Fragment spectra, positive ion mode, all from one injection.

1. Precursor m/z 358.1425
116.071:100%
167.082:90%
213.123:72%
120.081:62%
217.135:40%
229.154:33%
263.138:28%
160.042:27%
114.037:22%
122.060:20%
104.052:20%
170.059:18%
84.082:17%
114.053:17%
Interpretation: Best ion formula, uncertain: C15H24N3O5S+. Confidence 0.52. tR 113 s.

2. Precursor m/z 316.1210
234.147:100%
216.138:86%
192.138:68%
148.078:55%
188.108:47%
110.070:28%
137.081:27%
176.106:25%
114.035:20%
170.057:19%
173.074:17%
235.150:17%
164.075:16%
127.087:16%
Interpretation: Unassigned. tR 114 s.

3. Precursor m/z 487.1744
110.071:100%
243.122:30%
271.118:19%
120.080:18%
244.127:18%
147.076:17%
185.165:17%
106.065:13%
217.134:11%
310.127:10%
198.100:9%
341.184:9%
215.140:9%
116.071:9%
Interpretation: Fragments with one fitting formula: 147.076 C5H11N2O3+, 110.071 C5H8N3+, 106.065 C7H8N+. Often a marker: 110.071 (histidine immonium); isomers are possible. tR 114 s.

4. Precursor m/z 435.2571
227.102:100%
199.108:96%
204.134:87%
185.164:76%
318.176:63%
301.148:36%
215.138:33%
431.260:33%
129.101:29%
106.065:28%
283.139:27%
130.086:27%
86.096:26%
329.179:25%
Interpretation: Fragments with one fitting formula: 130.086 C6H12NO2+, 106.065 C7H8N+, 86.096 C5H12N+. Often a marker: 86.096 (leucine or isoleucine immonium); isomers are possible. tR 114 s.

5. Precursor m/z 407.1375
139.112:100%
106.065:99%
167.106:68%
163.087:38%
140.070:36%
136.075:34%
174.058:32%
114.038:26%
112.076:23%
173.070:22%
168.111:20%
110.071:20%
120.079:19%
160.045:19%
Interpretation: [M+H]+ of C18H22N4O5S; a weak lead is CC1(C)SC2C(NC(=O)C(NC(=O)CN)c3ccccc3)C(=O)N2C1C(=O)O or something close to it. Confidence 0.50. tR 115 s.
Ranked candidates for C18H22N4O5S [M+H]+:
CC1(C)SC2C(NC(=O)C(NC(=O)CN)c3ccccc3)C(=O)N2C1C(=O)O, p=0.35
CNC(=O)NC(C(=O)NC1C(=O)N2C1SC(C)(C)C2C(=O)O)c1ccccc1, p=0.10
CC1(C)SC2C(NC(=O)C(N)c3ccccc3)C(=O)N2C1C(=O)NCC(=O)O (in silico), p=0.03
something else, p=0.52

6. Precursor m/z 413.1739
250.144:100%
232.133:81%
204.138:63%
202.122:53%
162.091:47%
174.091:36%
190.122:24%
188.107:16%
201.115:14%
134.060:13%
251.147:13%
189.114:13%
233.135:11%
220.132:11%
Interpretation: Best ion formula, uncertain: C19H29N2O6S+. This scan alone may not settle the call. Confidence 0.76. tR 116 s.

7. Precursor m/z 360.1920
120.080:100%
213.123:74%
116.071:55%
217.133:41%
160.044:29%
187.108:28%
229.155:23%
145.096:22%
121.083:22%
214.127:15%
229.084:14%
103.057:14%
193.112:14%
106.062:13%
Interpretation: Best ion formula, uncertain: C19H26N3O4+. Confidence 0.54. tR 116 s.
Ranked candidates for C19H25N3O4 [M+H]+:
Phe-Pro-Pro, NC(Cc1ccccc1)C(=O)N1CCCC1C(=O)N1CCCC1C(=O)O, p=0.28
Pro-Phe-Pro, O=C(NC(Cc1ccccc1)C(=O)N1CCCC1C(=O)O)C1CCCN1, p=0.06
something else, p=0.66

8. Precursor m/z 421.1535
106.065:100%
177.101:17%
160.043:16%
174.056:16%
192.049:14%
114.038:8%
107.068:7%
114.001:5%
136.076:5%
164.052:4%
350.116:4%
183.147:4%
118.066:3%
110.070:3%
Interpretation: [M+H]+ of C19H24N4O5S; a weak lead is CC(N)C(=O)NC(C(=O)NC1C(=O)N2C1SC(C)(C)C2C(=O)O)c1ccccc1 or something close to it. Likely class: Peptidomimetics. Confidence 0.60. tR 118 s.
Ranked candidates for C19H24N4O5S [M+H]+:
CC(N)C(=O)NC(C(=O)NC1C(=O)N2C1SC(C)(C)C2C(=O)O)c1ccccc1, p=0.60
something else, p=0.40

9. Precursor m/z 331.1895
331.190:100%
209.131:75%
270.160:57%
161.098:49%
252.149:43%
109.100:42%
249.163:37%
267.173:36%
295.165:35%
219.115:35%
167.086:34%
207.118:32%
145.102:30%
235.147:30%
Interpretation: The ion is C20H27O4+. tR 118 s.

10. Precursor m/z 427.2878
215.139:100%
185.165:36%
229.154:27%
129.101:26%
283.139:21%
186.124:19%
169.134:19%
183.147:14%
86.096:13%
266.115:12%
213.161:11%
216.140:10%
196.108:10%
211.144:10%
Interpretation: Fragments with one fitting formula: 169.134 C9H17N2O+, 86.096 C5H12N+. tR 120 s.

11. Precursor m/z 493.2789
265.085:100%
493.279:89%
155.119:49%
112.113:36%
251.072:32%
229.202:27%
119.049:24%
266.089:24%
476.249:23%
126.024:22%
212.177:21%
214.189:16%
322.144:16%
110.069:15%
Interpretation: Ion C28H37N4O4+, likely [M+H]+ of C28H36N4O4; structure open. This scan alone may not settle the call. Confidence 0.84. tR 120 s.
Ranked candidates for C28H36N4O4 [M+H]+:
O=C1C2c3cc(ccc3OC2c2ccc(O)cc2)C2CC(O)=NCCCN1CCCCNCCCN2, p=0.22
O=C1CC2NCCCNCCCCN(CCCN1)C(=O)C=Cc1ccc(O)c(c1)Oc1ccc2cc1, p=0.12
O=C1CC2NCCCNCCCCN(CCCN1)C(=O)C1c3c(cccc32)OC1c1ccc(O)cc1, p=0.12
something else, p=0.54

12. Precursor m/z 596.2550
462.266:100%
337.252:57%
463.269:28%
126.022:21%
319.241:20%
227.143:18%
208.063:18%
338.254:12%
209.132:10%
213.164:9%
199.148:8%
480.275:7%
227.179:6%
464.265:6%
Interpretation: The ion is C26H46NO10S2+. tR 122 s.

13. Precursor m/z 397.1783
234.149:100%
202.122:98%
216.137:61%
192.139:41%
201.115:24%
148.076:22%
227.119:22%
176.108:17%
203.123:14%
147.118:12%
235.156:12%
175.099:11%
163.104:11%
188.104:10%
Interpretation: Ion C19H29N2O5S+, likely [M+H]+ of C19H28N2O5S; structure open. This scan alone may not settle the call. Confidence 0.75. tR 129 s.

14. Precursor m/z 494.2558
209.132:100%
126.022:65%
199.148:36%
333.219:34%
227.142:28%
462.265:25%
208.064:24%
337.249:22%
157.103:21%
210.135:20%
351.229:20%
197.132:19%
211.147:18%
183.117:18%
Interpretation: Best ion formula, uncertain: C26H40NO6S+. Confidence 0.71. tR 132 s.

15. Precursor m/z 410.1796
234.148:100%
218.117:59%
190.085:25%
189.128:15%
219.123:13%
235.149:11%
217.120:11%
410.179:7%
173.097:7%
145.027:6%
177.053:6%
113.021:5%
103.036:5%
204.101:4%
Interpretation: Best ion formula, uncertain: C20H28NO8+. This scan alone may not settle the call. Confidence 0.73. tR 133 s.

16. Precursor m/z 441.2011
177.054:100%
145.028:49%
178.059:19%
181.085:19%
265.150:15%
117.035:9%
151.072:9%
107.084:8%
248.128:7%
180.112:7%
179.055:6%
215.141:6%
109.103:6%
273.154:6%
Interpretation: [M+H]+ of C24H28N2O6; a weak lead is Diferuloyl putrescine, COc1cc(C=CC(=O)NCCCCNC(=O)C=Cc2ccc(O)c(OC)c2)ccc1O or something close to it. Confidence 0.66. tR 133 s.
Ranked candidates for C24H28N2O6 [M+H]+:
Diferuloyl putrescine, COc1cc(C=CC(=O)NCCCCNC(=O)C=Cc2ccc(O)c(OC)c2)ccc1O, p=0.37
something else, p=0.63

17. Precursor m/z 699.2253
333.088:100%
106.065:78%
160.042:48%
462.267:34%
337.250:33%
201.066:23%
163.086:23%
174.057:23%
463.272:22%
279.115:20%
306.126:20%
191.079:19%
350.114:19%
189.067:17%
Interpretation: Ion C32H39N6O8S2+, likely [M+H]+ of C32H38N6O8S2; structure open. Confidence 0.90. tR 134 s.
Ranked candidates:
CC1(C)SC(C(NC(=O)C(N)c2ccccc2)C(=O)NC(C(=O)NC2C(=O)N3C2SC(C)(C)C3C(=O)O)c2ccccc2)NC1C(=O)O as [M+H]+, p=0.45
Ampicillin, CC1(C)SC2C(NC(=O)C(N)c3ccccc3)C(=O)N2C1C(=O)O as [2M+H]+, p=0.20
something else, p=0.35

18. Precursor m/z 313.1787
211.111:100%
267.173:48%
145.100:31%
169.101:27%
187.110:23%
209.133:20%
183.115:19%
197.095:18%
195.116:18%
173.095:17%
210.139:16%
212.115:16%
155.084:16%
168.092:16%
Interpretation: Ion C20H25O3+, likely [M+H]+ of C20H24O3; structure open. Confidence 0.86. tR 136 s.
Ranked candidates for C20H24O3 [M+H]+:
CCc1c(C)ccc2c1C(=O)CC1C3(C)CCCC21COC3=O, p=0.26
C=C(C)c1ccc2c(c1)C(=O)CC1C(C)(C(=O)O)CCCC21C (in silico), p=0.08
CCc1c(C)ccc2c1C(=O)CC1C3(C)CCCC21OCC3=O, p=0.04
something else, p=0.62

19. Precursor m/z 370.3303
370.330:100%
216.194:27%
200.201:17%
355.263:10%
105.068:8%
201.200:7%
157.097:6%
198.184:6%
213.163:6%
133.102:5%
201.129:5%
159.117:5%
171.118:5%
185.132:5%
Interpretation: Best ion formula, uncertain: C22H44NO3+. tR 137 s.

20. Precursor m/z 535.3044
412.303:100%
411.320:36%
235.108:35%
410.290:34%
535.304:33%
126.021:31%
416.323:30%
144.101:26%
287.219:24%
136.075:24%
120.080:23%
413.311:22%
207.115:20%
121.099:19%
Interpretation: Best ion formula, uncertain: C25H47N2O8S+. This scan alone may not settle the call. Confidence 0.73. tR 137 s.
Ranked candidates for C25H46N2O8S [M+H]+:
C[N+](C)(C)CC(CC(=O)[O-])OC(=O)CCCCCCCC=CCCCCCC(=O)NCCS(=O)(=O)O (in silico), p=0.13
something else, p=0.87

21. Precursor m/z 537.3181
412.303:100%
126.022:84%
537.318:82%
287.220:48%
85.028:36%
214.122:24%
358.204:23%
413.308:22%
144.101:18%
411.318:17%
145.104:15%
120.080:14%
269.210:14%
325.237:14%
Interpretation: Ion C25H49N2O8S+, likely [M+H]+ of C25H48N2O8S; structure open. Likely class: Fatty Acyls. Confidence 0.90. tR 139 s.
Ranked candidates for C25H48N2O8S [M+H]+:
C[N+](C)(C)CC(CC(=O)[O-])OC(=O)CCCCCCCCCCCCCCC(=O)NCCS(=O)(=O)O (in silico), p=0.22
something else, p=0.78

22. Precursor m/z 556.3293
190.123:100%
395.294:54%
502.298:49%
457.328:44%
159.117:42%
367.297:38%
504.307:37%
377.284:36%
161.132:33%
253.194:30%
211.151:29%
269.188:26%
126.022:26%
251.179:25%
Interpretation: Best ion formula, uncertain: C29H50NO7S+. Confidence 0.80. tR 139 s.

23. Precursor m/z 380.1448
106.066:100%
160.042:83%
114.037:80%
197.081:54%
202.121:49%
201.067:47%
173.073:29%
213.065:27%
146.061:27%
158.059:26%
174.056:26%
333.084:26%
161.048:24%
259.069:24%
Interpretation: Unassigned. tR 140 s.

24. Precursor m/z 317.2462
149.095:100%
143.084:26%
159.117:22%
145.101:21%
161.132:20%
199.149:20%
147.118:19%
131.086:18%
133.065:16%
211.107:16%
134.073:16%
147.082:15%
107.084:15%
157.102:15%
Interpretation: Best ion formula, uncertain: C21H33O2+. Confidence 0.79. tR 141 s.
Ranked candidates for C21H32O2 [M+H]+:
C=C1CCC(C)(O)C2(C)CCC3C(=C(C)C)C(=O)CC3(C)CC12, p=0.10
5beta-pregnan-3,20-dione, CC(=O)C1CCC2C3CCC4CC(=O)CCC4(C)C3CCC12C, p=0.05
pregnenolone, CC(=O)C1CCC2C3CC=C4CC(O)CCC4(C)C3CCC12C, p=0.03
something else, p=0.82

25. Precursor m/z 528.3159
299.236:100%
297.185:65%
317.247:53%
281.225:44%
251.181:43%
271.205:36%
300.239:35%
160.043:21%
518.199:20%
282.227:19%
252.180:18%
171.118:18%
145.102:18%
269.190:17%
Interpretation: Best ion formula, uncertain: C27H46NO9+. tR 141 s.

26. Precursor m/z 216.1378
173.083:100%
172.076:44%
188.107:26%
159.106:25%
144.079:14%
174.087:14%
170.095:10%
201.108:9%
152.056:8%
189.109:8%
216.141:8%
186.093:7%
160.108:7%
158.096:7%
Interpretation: Ion C14H18NO+, likely [M+H]+ of C14H17NO; structure open. This scan alone may not settle the call. Confidence 0.75. tR 143 s.

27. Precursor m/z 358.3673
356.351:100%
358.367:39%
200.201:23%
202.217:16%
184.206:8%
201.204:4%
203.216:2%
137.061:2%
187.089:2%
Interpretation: Ion C22H48NO2+, likely [M]+ of C22H48NO2; structure open. tR 144 s.

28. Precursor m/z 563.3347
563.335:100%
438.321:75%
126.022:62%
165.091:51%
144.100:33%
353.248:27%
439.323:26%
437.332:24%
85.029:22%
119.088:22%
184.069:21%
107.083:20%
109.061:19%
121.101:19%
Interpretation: Best ion formula, uncertain: C27H51N2O8S+. This scan alone may not settle the call. Confidence 0.70. tR 146 s.
Ranked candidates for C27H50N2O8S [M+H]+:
C[N+](C)(C)CC(CC(=O)[O-])OC(=O)CCCCCCCC=CCCCCCCCC(=O)NCCS(=O)(=O)O (in silico), p=0.11
something else, p=0.89

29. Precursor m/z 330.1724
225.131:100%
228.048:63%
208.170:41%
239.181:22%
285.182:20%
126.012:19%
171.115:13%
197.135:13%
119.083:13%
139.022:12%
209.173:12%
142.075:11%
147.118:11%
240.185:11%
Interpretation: Best ion formula, uncertain: C16H28NO4S+. This scan alone may not settle the call. tR 147 s.

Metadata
Organism: Mus musculus
Instrument: impact
Study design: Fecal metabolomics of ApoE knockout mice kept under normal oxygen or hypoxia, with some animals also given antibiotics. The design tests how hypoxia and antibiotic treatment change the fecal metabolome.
Material: feces
Genotype: ApoE knockout
Title: ApoE-Knockout Mice Hypoxia Antibiotics
